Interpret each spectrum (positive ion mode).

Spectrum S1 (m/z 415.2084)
84.8925:22 197.1228:20 219.0990:999[C11H16NaO3+] 220.1017:127 220.1119:55 221.1072:24 237.1109:210 238.1135:35 277.0513:28
ID: Likely Loliolide, CC1(C)CC(O)CC2(C)OC(=O)C=C12 (C11H16O3, [2M+Na]+). This ion alone may not settle the call. Estimated probability 0.82. RT = 6.0 min

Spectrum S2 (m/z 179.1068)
56.9655:366 91.0538:972[C7H7+ (loss of C4H8O2)] 93.0696:221[C7H9+ (loss of C4H6O2)] 105.0695:507[C8H9+ (loss of C3H6O2)] 107.0855:269[C8H11+ (loss of C3H4O2)] 117.0716:168 119.0854:201[C9H11+ (loss of C2H4O2)] 133.1007:999[C10H13+ (loss of CH2O2)] 161.0956:294[C11H13O+ (loss of H2O)] 179.1083:501[C11H15O2+ (precursor)]
ID: Ion C11H15O2+, likely [M+H]+ of C11H14O2; structure open. Estimated probability 0.84. RT = 6.0 min

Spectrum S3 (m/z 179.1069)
79.0542:231[C6H7+] 91.0547:670[C7H7+ (loss of C4H8O2)] 93.0708:156[C7H9+ (loss of C4H6O2)] 103.0541:159[C8H7+ (loss of C3H8O2)] 105.0701:620[C8H9+ (loss of C3H6O2)] 107.0854:432[C8H11+ (loss of C3H4O2)] 133.1008:999[C10H13+ (loss of CH2O2)] 134.0180:158 161.0956:375[C11H13O+ (loss of H2O)] 179.1058:497[C11H15O2+ (precursor)]
ID: Ion C11H15O2+, likely [M+H]+ of C11H14O2; structure open. Estimated probability 0.83. RT = 6.0 min

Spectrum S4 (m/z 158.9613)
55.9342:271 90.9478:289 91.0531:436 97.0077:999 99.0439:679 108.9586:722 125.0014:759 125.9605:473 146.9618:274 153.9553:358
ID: Probably not a sample metabolite as such: iron adduct ion, FeC3H5NO3+. Estimated probability 0.96. RT = 6.1 min

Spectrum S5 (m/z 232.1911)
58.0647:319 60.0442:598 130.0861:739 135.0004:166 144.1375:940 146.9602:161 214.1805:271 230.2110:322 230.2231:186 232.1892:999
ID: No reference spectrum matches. Formula candidates: C12H26NO3+ (47% of fragment height). Assuming C12H26NO3+: fragments: 214.1805 C12H24NO2+, 144.1375 C8H18NO+, 130.0861 C6H12NO2+, 60.0442 C2H6NO+, 58.0647 C3H8N+. Losses from the precursor: H2O to 214.1805. RT = 6.1 min

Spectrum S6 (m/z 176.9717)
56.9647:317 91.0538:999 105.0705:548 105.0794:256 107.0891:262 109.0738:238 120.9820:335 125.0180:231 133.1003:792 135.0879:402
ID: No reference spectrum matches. No confident formula. RT = 6.1 min

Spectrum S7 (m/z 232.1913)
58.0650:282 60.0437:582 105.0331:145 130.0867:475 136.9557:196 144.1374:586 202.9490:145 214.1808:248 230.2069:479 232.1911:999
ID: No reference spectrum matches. No confident formula. Losses from the precursor: H2O to 214.1808. Low-mass fragments fit 130.0867 C6H12NO2+, 60.0437 C2H6NO+, 58.0650 C3H8N+. RT = 6.1 min

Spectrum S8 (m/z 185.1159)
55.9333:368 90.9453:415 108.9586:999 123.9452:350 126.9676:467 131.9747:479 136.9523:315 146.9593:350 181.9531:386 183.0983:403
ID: Best ion formula, uncertain: C10H17O3+. The call may need more than this one scan. Some main peaks are unassigned, so the spectrum may be mixed. RT = 6.1 min

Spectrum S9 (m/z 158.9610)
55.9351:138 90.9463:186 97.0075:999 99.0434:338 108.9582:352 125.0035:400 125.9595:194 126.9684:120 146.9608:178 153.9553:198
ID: Probably not a sample metabolite as such: iron adduct ion, FeC3H5NO3+. Estimated probability 0.96. RT = 6.1 min

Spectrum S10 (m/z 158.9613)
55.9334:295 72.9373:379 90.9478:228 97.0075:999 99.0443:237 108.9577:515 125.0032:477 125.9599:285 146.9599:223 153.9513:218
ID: Likely inorganic or metal-containing ion. Estimated probability 0.80. RT = 6.1 min

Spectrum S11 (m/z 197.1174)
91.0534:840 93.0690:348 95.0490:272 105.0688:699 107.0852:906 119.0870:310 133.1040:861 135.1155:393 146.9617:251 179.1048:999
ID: Ion formula C11H17O3+; adduct and structure open. A better scan would help confirm this. RT = 6.2 min

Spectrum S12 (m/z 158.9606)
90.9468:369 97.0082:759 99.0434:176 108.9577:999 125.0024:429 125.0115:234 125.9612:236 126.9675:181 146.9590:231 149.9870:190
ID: Likely inorganic or metal-containing ion. Estimated probability 0.80. RT = 6.2 min

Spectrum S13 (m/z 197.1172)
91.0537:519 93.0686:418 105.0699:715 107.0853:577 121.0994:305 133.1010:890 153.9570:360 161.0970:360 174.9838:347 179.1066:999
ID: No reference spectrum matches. No confident formula. Losses from the precursor: H2O to 179.1066, 2 H2O to 161.0970, CH2O2 + H2O to 133.1010. Low-mass fragments fit 133.1010 C10H13+, 107.0853 C8H11+, 105.0699 C8H9+, 91.0537 C7H7+. RT = 6.2 min

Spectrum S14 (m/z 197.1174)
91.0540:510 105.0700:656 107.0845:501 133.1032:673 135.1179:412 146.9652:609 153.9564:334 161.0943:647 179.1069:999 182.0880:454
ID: [M+H]+ of C11H16O3; best candidate, uncertain: Loliolide, CC1(C)CC(O)CC2(C)OC(=O)C=C12. Some main peaks are unassigned, so the spectrum may be mixed. RT = 6.2 min

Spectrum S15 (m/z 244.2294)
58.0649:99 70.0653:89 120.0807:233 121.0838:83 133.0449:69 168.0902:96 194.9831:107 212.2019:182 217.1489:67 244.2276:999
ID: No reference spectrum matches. No confident formula. RT = 6.2 min

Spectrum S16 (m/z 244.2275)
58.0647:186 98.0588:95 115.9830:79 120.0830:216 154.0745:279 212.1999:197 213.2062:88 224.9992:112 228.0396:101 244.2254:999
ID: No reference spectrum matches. No confident formula. Low-mass fragments fit 58.0647 C3H8N+. RT = 6.2 min

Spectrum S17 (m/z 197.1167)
81.0700:145[C6H9+] 91.0538:614[C7H7+] 93.0693:220[C7H9+] 105.0693:468[C8H9+ (loss of C3H8O3)] 107.0861:745[C8H11+ (loss of C3H6O3)] 133.1013:577[C10H13+ (loss of CH2O2 + H2O)] 135.1161:337[C10H15+ (loss of CH2O3)] 161.0958:232[C11H13O+ (loss of 2 H2O)] 179.1055:999 197.1171:266[C11H17O3+ (precursor)]
ID: Likely Loliolide, CC1(C)CC(O)CC2(C)OC(=O)C=C12 (C11H16O3, [M+H]+). Class: Benzofurans. Estimated probability 0.81. RT = 6.2 min.
Chance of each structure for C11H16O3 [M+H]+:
  Loliolide, CC1(C)CC(O)CC2(C)OC(=O)C=C12: 81%
  other: 19%

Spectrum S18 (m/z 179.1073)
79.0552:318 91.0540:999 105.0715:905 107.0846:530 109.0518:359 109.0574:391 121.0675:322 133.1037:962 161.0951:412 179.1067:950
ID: Best ion formula, uncertain: C11H15O2+. Some main peaks are unassigned, so the spectrum may be mixed. RT = 6.3 min

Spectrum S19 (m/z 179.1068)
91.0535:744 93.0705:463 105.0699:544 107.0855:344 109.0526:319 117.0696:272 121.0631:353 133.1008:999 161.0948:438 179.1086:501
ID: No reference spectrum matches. Formula candidates: C11H15O2+ (52% of fragment height). Assuming C11H15O2+: assigned ions: 133.1008 C10H13+, 117.0696 C9H9+, 107.0855 C8H11+, 105.0699 C8H9+, 93.0705 C7H9+, 91.0535 C7H7+. Losses from the precursor: CH2O2 to 133.1008. RT = 6.3 min

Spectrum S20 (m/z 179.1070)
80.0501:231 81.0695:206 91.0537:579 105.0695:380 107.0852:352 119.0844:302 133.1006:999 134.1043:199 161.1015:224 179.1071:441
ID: Ion formula C11H15O2+; adduct and structure open. A better scan would help confirm this. RT = 6.3 min

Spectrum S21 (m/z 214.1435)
91.0526:173 93.0696:220[C7H9+] 105.0698:325[C8H9+] 107.0854:258[C8H11+] 133.1014:243[C10H13+ (loss of CH7NO3)] 135.1157:410 161.0946:167 179.1054:784 179.1180:158 197.1170:999[C11H17O3+ (loss of NH3)]
ID: Likely Loliolide, CC1(C)CC(O)CC2(C)OC(=O)C=C12 (C11H16O3, [M+NH4]+). A better scan would help confirm this. Estimated probability 0.72. RT = 6.3 min.
Chance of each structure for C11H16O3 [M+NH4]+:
  Loliolide, CC1(C)CC(O)CC2(C)OC(=O)C=C12: 72%
  8-hydroxy-5,5-dimethyl-4-oxatricyclo[5.2.1.02,6]decan-3-one, CC1(C)OC(=O)C2C3CC(O)C(C3)C21: 6%
  other: 22%

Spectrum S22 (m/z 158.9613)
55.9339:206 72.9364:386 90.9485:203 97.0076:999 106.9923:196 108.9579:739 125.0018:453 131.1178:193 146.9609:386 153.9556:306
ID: Likely inorganic or metal-containing ion. Estimated probability 0.80. RT = 6.3 min

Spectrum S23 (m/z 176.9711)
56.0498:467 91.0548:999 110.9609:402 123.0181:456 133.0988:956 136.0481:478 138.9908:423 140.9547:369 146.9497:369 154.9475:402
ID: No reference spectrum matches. No confident formula. RT = 6.4 min

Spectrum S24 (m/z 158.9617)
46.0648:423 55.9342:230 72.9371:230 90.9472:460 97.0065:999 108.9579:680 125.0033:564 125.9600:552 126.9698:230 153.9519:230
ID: Likely inorganic or metal-containing ion. Estimated probability 0.80. RT = 6.4 min

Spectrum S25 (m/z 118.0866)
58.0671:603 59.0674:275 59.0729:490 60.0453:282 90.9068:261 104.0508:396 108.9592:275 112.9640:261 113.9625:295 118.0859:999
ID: Ion formula C5H12NO2+; adduct and structure open. A better scan would help confirm this. Some main peaks are unassigned, so the spectrum may be mixed. RT = 6.4 min

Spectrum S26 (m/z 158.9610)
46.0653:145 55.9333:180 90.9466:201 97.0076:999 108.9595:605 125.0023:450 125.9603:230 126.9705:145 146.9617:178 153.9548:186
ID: Likely inorganic or metal-containing ion. Estimated probability 0.80. RT = 6.4 min

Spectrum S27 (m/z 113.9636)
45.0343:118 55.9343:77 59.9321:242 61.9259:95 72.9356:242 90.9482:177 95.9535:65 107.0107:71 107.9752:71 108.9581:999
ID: Likely inorganic or metal-containing ion. Estimated probability 0.80. RT = 6.4 min

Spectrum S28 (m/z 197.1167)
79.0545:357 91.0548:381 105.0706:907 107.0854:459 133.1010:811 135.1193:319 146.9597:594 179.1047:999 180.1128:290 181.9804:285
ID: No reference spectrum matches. No confident formula. Losses from the precursor: CH2O2 + H2O to 133.1010. Low-mass fragments fit 133.1010 C10H13+, 107.0854 C8H11+, 105.0706 C8H9+, 91.0548 C7H7+, 79.0545 C6H7+. RT = 6.5 min

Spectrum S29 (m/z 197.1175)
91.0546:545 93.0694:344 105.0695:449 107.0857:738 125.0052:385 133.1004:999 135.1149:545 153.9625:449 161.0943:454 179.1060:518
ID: [M+H]+ of C11H16O3; best candidate, uncertain: Loliolide, CC1(C)CC(O)CC2(C)OC(=O)C=C12. Some main peaks are unassigned, so the spectrum may be mixed. RT = 6.5 min

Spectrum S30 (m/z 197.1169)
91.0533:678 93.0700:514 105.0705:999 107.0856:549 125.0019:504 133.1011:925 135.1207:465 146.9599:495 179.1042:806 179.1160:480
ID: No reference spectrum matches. No confident formula. Losses from the precursor: CH2O2 + H2O to 133.1011. Low-mass fragments fit 133.1011 C10H13+, 107.0856 C8H11+, 105.0705 C8H9+, 93.0700 C7H9+. RT = 6.5 min

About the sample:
Species: Dictyotales
Instrument: UHPLC-ESI-MS qTof
Preparation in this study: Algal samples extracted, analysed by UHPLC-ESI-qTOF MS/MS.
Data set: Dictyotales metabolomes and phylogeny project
